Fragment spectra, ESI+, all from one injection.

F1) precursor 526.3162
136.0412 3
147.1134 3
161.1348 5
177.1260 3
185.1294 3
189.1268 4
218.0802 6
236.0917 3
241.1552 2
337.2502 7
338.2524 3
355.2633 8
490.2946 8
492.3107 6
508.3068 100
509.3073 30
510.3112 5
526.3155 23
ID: Tentative composition C31H44NO6+. A better scan would help confirm this. Elutes at 5.2 min.

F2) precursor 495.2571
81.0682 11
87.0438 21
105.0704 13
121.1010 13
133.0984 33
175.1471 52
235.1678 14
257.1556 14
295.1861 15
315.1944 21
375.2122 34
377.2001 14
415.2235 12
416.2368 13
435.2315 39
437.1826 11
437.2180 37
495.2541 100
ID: Precursor loses C6H12O6 to 315.1944. Tentative composition C24H40NaO9+. A better scan would help confirm this. (p = 0.81). Elutes at 5.3 min.

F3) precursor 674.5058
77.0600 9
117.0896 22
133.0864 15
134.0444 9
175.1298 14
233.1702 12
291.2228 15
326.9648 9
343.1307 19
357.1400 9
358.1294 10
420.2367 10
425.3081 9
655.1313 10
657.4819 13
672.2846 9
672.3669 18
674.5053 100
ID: The ion is C33H72NO12+. A better scan would help confirm this. Elutes at 5.3 min.

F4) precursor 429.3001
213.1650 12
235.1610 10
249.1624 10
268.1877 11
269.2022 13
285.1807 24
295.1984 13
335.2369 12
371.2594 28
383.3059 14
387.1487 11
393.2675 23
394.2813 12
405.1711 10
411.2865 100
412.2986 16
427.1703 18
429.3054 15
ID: Fragment formulas: 411.2865 C27H39O3+, 335.2369 C24H31O+. Tentative composition C27H41O4+. Elutes at 5.2 min.

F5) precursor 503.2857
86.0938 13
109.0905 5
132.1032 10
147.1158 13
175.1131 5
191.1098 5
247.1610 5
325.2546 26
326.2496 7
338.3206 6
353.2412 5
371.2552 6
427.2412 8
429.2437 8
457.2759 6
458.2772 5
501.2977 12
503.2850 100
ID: Low-mass fragments fit 147.1158 C11H15+. Formula: undetermined. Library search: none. Elutes at 5.3 min.

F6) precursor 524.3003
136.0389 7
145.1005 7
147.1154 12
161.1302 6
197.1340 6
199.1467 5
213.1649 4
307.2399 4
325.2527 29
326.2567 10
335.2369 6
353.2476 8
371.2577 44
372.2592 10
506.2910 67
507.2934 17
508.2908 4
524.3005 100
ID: Tentative composition C31H42NO6+. A better scan would help confirm this. Elutes at 5.3 min.

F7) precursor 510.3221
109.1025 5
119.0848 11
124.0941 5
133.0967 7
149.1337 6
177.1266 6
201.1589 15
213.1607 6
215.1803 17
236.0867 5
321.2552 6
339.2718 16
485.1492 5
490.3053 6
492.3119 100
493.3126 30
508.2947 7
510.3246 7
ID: Precursor loses H2O to 492.3119. Tentative composition C31H44NO5+. A better scan would help confirm this. Elutes at 5.4 min.

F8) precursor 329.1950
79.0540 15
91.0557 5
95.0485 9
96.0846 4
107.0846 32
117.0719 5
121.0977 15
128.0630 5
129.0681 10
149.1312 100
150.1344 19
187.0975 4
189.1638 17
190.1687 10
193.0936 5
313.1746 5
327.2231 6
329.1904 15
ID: Precursor loses C6H12O6 to 149.1312. Likely formula C17H28O6 ([M+H]+, ion C17H29O6+). A better scan would help confirm this. (p = 0.88). Elutes at 5.2 min.

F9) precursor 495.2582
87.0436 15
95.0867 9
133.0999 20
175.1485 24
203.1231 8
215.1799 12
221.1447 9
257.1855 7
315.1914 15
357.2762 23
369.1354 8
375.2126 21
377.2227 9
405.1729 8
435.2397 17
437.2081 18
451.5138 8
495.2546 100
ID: Tentative composition C24H40NaO9+. A better scan would help confirm this. Elutes at 5.3 min.

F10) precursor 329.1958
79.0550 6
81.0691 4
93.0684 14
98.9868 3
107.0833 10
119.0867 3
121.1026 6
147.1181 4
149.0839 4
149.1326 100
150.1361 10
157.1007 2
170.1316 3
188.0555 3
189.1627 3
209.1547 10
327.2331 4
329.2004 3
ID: Precursor loses C6H12O6 to 149.1326. Likely formula C17H28O6 ([M+H]+, ion C17H29O6+). A better scan would help confirm this. (p = 0.73). Elutes at 5.2 min.

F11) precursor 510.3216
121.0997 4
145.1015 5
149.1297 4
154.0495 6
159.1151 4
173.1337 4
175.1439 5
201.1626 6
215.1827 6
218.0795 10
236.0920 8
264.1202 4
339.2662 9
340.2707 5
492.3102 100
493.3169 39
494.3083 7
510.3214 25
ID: Precursor loses H2O to 492.3102. Main product ions: 492.3102 C31H42NO4+, 339.2662 C24H35O+, 236.0920 C12H14NO4+, 218.0795 C12H12NO3+, 201.1626 C15H21+, 154.0495 C7H8NO3+. Tentative composition C31H44NO5+. Class: Steroids and steroid derivatives. (p = 0.89). Elutes at 5.2 min.

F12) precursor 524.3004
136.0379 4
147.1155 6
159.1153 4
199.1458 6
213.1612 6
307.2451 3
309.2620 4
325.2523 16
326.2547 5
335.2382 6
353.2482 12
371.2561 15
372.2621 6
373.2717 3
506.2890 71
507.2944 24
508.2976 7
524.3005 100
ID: Precursor loses H2O to 506.2890. Tentative composition C31H42NO6+. A better scan would help confirm this. (p = 0.79). Elutes at 5.3 min.

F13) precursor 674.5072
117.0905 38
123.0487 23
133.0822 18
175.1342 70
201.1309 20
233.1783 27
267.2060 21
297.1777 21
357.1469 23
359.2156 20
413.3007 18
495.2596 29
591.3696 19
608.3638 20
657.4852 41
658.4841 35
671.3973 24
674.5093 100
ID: Low-mass fragments fit 117.0905 C6H13O2+. Formula: undetermined. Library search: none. Elutes at 5.3 min.

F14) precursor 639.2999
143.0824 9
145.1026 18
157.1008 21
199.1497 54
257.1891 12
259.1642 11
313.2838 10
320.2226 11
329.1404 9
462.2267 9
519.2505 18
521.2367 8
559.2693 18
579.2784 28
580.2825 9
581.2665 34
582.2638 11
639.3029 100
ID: Precursor loses C2H4O2 to 579.2784. Low-mass fragments fit 157.1008 C12H13+. Formula: undetermined. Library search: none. Elutes at 5.3 min.

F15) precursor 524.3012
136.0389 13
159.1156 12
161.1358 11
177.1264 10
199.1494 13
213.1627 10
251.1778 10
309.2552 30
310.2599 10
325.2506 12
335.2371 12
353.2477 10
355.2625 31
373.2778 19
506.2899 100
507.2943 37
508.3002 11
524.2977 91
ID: Precursor loses H2O to 506.2899. Tentative composition C31H42NO6+. A better scan would help confirm this. (p = 0.74). Elutes at 5.3 min.

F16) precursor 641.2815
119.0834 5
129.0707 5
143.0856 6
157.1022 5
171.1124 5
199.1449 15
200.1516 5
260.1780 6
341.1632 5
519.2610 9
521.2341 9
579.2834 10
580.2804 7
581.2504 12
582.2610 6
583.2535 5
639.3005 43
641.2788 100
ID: Low-mass fragments fit 143.0856 C11H11+. Formula: undetermined. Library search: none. Elutes at 5.3 min.

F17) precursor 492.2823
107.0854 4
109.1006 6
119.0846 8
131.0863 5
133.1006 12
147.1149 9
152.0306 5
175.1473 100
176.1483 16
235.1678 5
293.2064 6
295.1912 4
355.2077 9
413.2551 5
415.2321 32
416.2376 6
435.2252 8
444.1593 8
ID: Likely formula C23H38O10 ([M+NH4]+, ion C23H42NO10+). Class: Carboxylic acids and derivatives. (p = 0.83). Elutes at 5.4 min.
Possible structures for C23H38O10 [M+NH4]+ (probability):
- (4,6,7,9-tetraacetyloxy-5-propyldecan-2-yl) acetate, CCCC(C(CC(C)OC(C)=O)OC(C)=O)C(OC(C)=O)C(CC(C)OC(C)=O)OC(C)=O 0.09
- CCCC(CC(CC(CC(CC(C)OC(C)=O)OC(C)=O)OC(C)=O)OC(C)=O)OC(C)=O (in silico) 0.05
- not listed 0.86

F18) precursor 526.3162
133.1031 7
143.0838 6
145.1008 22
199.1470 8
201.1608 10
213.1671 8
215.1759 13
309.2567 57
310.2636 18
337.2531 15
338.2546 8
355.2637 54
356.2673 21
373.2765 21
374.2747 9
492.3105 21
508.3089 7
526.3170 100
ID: Tentative composition C31H44NO6+. A better scan would help confirm this. Elutes at 5.2 min.

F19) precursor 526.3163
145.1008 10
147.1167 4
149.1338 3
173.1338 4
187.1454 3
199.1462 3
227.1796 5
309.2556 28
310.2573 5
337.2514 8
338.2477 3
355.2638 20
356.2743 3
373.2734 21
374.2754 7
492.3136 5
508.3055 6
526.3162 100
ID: Precursor loses H2O to 508.3055. Likely formula C31H43NO6 ([M+H]+, ion C31H44NO6+). Class: Steroids and steroid derivatives. A better scan would help confirm this. (p = 0.74). Elutes at 5.3 min.

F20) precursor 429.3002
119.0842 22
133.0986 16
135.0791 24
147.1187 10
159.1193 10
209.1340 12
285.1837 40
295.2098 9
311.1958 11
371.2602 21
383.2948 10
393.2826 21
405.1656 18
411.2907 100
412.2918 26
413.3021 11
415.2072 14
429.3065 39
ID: Main product ions: 285.1837 C19H25O2+, 135.0791 C9H11O+. Tentative composition C27H41O4+. Elutes at 5.2 min.

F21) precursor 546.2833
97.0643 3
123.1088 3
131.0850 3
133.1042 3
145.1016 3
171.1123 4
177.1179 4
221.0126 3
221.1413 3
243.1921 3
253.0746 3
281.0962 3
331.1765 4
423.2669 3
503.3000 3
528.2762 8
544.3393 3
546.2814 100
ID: Low-mass fragments fit 171.1123 C8H15N2O2+, 131.0850 C10H11+. Formula: undetermined. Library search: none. Elutes at 5.3 min.

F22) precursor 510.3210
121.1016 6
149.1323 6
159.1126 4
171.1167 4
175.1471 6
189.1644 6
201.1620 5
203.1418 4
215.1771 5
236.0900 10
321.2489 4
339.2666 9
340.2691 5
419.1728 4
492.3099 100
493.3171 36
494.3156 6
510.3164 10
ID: Precursor loses H2O to 492.3099. Fragment formulas: 492.3099 C31H42NO4+, 339.2666 C24H35O+, 236.0900 C12H14NO4+, 175.1471 C13H19+, 149.1323 C11H17+, 121.1016 C9H13+. Tentative composition C31H44NO5+. Class: Steroids and steroid derivatives. (p = 0.89). Elutes at 5.4 min.

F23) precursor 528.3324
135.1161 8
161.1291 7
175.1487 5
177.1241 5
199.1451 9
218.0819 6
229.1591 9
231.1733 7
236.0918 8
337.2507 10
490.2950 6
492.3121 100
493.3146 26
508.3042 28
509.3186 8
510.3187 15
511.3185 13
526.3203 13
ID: Precursor loses 2 H2O to 492.3121. Low-mass fragments fit 135.1161 C10H15+. Formula: undetermined. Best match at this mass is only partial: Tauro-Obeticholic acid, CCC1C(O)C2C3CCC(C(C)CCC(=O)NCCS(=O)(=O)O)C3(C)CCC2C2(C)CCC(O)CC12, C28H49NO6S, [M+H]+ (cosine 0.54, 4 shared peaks). Elutes at 5.2 min.

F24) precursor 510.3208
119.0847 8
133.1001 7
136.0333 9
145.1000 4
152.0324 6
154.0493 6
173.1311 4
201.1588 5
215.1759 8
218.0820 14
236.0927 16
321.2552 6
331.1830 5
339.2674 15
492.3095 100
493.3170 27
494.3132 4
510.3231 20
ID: Precursor loses H2O to 492.3095. Assigned ions: 492.3095 C31H42NO4+, 339.2674 C24H35O+. Tentative composition C31H44NO5+. Class: Steroids and steroid derivatives. (p = 0.89). Elutes at 5.2 min.

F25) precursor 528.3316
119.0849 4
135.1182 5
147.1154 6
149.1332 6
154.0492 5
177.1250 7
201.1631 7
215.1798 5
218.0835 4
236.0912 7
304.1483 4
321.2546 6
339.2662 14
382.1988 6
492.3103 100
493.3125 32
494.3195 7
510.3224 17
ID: Precursor loses 2 H2O to 492.3103. Likely formula C31H45NO6 ([M+H]+, ion C31H46NO6+). Class: Steroids and steroid derivatives. A better scan would help confirm this. (p = 0.93). Elutes at 5.4 min.
Possible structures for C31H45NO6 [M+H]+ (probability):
- CC(CCC(=O)Nc1ccc(O)c(C(=O)O)c1)C1CCC2C3CCC4CC(O)CCC4(C)C3CC(O)C12C (in silico) 0.11
- CC(CCC(=O)Nc1ccc(O)c(C(=O)O)c1)C1CCC2C3C(O)CC4CC(O)CCC4(C)C3CCC12C 0.07
- not listed 0.82

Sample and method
Source: Homo sapiens
Acquired on: maXis
Study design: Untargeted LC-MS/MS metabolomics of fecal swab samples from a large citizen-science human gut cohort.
Material: feces
Clinical group: unhealthy (not otherwise specified)
Extract: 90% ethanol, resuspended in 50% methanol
Study: AmericanGut3K dataset
Repository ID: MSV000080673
